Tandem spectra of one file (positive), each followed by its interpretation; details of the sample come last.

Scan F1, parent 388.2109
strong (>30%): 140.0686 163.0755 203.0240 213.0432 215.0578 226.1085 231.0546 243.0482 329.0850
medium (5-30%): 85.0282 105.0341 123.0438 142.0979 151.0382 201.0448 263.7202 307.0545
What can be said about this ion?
Best ion formula, uncertain: C22H30NO5+. This scan alone may not settle the call. tR 44 s.

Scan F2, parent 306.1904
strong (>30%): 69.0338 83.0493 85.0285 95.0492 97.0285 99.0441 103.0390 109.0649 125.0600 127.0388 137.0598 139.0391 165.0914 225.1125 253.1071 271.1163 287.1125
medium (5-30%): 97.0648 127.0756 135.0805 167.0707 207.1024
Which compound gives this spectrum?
Best ion formula, uncertain: C14H28NO6+. This scan alone may not settle the call. tR 45 s.

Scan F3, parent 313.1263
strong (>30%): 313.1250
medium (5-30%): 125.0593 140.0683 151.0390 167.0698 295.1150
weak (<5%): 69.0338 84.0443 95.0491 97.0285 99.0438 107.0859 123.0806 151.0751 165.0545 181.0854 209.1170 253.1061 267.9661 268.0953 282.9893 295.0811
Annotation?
Precursor loses H2O to 295.1150, C2H4O2 to 253.1061, C6H10O4 to 167.0698, C6H10O5 to 151.0751. Best ion formula, uncertain: C13H22NaO7+. This scan alone may not settle the call. tR 45 s.

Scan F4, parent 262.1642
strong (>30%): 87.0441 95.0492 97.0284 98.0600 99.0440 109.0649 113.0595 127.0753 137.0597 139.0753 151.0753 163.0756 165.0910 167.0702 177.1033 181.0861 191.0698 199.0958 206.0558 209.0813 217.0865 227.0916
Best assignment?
Fragments: 199.0958 C10H15O4+, 181.0861 C10H13O3+, 99.0440 C5H7O2+, 95.0492 C6H7O+. Best ion formula, uncertain: C12H24NO5+. tR 47 s.

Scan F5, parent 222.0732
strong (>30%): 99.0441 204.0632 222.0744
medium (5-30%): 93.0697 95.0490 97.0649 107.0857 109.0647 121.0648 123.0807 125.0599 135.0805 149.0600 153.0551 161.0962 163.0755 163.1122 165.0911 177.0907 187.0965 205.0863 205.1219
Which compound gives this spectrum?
Precursor loses H2O to 204.0632. C9H13NNaO4+; most likely C9H13NO4 as [M+Na]+. No structure assigned. This scan alone may not settle the call. tR 47 s.

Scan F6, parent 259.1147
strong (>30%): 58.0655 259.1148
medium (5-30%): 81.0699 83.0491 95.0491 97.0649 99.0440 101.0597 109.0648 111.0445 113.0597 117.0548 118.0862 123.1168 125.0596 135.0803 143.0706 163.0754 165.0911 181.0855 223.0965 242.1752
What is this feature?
By mass alone: 118.0862 C5H12NO2+, 117.0548 C5H9O3+, 81.0699 C6H9+, 58.0655 C3H8N+. tR 48 s.

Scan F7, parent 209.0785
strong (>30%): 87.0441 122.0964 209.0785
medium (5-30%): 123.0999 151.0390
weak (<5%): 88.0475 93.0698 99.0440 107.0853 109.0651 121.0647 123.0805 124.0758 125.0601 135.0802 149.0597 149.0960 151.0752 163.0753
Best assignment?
Best ion formula, uncertain: C9H14NaO4+. Another ion of the same compound would help confirm this. tR 48 s.

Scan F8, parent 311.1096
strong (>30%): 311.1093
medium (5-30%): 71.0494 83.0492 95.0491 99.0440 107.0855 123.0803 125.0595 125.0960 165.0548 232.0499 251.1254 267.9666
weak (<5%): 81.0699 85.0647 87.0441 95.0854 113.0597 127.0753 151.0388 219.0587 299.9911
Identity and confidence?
Best ion formula, uncertain: C13H20NaO7+. Another ion of the same compound would help confirm this. tR 48 s.

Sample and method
Sample origin: Homo sapiens
Acquired on: Q Exactive
Study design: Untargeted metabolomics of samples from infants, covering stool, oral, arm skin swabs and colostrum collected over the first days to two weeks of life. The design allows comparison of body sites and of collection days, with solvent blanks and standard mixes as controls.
Sample metadata: time: day 5; extract: ethanol-water (9:1); method: C18 reverse phase, positive ESI, Q Exactive; material: oral cavity swab
Tags: SEED, untargeted metabolomics, fecal
Repository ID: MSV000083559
